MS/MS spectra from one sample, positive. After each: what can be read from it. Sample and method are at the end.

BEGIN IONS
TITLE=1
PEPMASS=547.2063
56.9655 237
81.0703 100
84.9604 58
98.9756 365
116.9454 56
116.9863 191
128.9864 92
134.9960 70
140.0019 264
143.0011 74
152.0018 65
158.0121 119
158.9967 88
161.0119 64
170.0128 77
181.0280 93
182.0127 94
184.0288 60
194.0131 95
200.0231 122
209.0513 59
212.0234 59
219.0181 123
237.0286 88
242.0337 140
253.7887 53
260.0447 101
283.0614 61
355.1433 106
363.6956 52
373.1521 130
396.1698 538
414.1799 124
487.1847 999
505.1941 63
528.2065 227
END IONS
Precursor loses C2H4O2 to 487.1847. Small ions: 81.0703 C6H9+. No confident formula. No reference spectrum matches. Collision energy 27.5.

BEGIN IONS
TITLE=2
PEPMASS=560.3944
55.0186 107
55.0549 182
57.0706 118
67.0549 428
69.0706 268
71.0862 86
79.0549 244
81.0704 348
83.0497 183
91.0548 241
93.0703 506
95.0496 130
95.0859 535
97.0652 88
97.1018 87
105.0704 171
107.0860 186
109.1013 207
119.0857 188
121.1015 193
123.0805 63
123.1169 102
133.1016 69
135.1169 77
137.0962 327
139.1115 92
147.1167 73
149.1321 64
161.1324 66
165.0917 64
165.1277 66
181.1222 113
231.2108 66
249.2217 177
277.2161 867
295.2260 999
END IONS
Best ion formula, uncertain: C33H54NO6+. Collision energy 27.5.

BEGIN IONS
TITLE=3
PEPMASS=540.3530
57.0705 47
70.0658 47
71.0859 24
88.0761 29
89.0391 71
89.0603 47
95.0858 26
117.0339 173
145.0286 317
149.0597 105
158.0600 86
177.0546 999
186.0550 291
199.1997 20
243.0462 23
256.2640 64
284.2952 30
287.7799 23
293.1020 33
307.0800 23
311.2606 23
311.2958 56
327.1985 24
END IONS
Best ion formula, uncertain: C29H50NO8+. Collision energy 27.5.

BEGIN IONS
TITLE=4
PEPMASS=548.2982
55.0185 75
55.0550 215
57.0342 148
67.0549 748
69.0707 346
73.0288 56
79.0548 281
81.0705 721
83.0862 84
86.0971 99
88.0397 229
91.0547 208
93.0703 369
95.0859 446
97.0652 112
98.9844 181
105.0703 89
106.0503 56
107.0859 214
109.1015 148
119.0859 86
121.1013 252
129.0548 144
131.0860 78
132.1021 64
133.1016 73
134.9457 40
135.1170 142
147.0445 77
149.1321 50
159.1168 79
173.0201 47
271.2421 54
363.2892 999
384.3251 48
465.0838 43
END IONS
Tentatively the lipid LPS 20:3 (C26H46NO9P, [M+H]+). Collision energy 27.5.

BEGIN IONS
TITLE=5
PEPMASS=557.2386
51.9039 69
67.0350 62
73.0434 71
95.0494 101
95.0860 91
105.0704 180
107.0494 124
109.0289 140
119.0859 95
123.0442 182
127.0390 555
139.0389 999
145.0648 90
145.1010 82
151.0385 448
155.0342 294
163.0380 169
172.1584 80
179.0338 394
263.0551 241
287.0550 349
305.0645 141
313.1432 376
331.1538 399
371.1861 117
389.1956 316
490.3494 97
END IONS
Best ion formula, uncertain: C30H37O10+. Collision energy 27.5.

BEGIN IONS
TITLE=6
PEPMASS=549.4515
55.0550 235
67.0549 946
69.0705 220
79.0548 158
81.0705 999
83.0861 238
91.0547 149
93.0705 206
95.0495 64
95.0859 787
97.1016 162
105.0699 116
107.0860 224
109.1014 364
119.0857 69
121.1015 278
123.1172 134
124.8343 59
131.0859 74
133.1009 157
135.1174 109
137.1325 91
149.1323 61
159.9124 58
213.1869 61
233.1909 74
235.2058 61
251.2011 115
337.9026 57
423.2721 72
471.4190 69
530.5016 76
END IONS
Ion C34H61O5+, likely [M+H]+ of C34H60O5; structure open. Collision energy 27.5.

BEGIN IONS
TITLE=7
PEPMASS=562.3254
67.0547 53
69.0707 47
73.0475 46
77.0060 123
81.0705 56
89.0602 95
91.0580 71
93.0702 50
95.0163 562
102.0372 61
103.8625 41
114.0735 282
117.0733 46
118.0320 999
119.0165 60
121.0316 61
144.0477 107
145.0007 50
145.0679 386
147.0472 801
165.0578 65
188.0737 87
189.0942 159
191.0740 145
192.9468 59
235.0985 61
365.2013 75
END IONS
Small ions: 89.0602 C4H9O2+, 81.0705 C6H9+, 67.0547 C5H7+. No confident formula. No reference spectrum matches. Collision energy 27.5.

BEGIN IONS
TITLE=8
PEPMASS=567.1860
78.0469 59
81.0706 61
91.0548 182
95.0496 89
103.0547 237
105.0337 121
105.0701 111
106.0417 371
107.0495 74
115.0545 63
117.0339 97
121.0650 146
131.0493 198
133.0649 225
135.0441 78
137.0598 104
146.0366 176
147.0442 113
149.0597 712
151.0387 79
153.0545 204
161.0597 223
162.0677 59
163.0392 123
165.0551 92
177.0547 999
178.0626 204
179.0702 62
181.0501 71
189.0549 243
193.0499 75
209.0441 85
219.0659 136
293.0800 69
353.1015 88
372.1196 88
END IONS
Best ion formula, uncertain: C30H31O11+. Collision energy 27.5.

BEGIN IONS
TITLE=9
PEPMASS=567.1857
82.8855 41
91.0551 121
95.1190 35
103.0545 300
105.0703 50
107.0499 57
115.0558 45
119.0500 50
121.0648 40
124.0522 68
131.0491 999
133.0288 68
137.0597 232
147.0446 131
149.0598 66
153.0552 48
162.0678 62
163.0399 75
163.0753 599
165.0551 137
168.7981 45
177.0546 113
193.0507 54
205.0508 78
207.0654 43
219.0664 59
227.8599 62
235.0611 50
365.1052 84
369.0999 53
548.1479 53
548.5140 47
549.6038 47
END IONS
Best ion formula, uncertain: C30H31O11+. Collision energy 27.5.

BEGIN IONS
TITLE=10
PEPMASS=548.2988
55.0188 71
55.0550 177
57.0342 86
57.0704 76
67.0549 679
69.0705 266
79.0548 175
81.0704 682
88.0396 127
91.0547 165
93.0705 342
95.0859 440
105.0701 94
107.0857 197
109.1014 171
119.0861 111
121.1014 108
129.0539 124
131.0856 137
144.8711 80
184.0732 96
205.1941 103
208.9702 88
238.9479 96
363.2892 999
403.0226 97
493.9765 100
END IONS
Tentatively the lipid LPS 20:3 (C26H46NO9P, [M+H]+). Collision energy 27.5.

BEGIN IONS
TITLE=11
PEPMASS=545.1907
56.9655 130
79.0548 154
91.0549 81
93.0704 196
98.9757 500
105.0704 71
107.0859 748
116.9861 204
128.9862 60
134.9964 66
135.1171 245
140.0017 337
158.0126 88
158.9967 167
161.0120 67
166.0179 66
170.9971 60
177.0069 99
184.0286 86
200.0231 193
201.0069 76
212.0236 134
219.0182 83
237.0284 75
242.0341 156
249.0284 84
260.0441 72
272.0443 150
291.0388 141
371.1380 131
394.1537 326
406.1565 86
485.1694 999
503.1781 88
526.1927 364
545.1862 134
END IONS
Precursor loses C2H4O2 to 485.1694. Small ions: 135.1171 C10H15+, 107.0859 C8H11+, 93.0704 C7H9+. No confident formula. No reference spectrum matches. Collision energy 27.5.

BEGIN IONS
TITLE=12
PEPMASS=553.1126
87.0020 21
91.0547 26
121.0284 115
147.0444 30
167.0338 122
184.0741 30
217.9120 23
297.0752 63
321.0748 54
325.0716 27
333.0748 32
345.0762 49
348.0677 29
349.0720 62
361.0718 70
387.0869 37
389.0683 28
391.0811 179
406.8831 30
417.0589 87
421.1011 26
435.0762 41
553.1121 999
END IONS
[M+H]+ of C31H20O10; a weak lead is Sequoiaflavone, COc1cc(O)c2c(=O)cc(-c3ccc(O)c(-c4c(O)cc(O)c5c(=O)cc(-c6ccc(O)cc6)oc45)c3)oc2c1 or something close to it. Collision energy 27.5.
Structure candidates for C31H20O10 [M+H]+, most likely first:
  Sequoiaflavone, COc1cc(O)c2c(=O)cc(-c3ccc(O)c(-c4c(O)cc(O)c5c(=O)cc(-c6ccc(O)cc6)oc45)c3)oc2c1, p=0.41
  COc1cc(O)c2c(=O)c(-c3c(O)cc(O)c4c(=O)cc(-c5ccc(O)cc5)oc34)c(-c3ccc(O)cc3)oc2c1, p=0.08
  COc1cc(O)c2c(=O)c(-c3c(O)cc4oc(-c5ccc(O)cc5)cc(=O)c4c3O)c(-c3ccc(O)cc3)oc2c1 (in silico), p=0.06
  none of these, p=0.45

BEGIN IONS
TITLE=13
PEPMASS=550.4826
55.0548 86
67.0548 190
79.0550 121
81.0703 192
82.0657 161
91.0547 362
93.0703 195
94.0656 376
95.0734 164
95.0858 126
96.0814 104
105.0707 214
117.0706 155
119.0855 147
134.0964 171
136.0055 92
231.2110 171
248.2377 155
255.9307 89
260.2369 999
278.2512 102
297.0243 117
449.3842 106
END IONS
Best ion formula, uncertain: C34H64NO4+. Collision energy 27.5.

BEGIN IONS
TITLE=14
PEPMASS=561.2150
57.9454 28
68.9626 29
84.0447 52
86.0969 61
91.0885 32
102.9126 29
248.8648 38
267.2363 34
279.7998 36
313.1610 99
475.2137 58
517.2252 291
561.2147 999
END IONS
Precursor loses CO2 to 517.2252. Small ions: 86.0969 C5H12N+, 84.0447 C4H6NO+. No confident formula. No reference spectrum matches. Collision energy 27.5.

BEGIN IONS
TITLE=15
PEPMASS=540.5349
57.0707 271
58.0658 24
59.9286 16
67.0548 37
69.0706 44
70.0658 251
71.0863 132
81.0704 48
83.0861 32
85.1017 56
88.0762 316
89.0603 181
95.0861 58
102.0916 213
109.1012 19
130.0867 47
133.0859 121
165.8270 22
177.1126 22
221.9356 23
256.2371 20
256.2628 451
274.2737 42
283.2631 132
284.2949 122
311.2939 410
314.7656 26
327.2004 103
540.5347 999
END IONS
Composition C34H70NO3+; not identified further. Collision energy 27.5.
Structure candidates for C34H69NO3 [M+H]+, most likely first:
  2-[dodecyl(2-hydroxyethyl)amino]ethyl octadecanoate, CCCCCCCCCCCCCCCCCC(=O)OCCN(CCO)CCCCCCCCCCCC, p=0.14
  none of these, p=0.86

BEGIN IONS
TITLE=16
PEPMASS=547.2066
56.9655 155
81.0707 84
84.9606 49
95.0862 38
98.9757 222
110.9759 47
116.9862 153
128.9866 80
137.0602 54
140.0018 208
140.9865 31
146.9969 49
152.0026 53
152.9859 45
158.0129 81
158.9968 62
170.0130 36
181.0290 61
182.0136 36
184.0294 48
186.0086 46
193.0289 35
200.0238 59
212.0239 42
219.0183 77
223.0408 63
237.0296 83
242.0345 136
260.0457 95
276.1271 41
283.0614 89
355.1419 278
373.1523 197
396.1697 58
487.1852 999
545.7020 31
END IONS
Precursor loses C2H4O2 to 487.1852. Small ions: 137.0602 C8H9O2+. No confident formula. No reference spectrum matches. Collision energy 27.5.

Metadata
Species named by the depositors: Ginkgo biloba
MS platform: Q Exactive
Data set: Reference metabolome of Ginkgo biloba, several tissues, redundant spectra removed
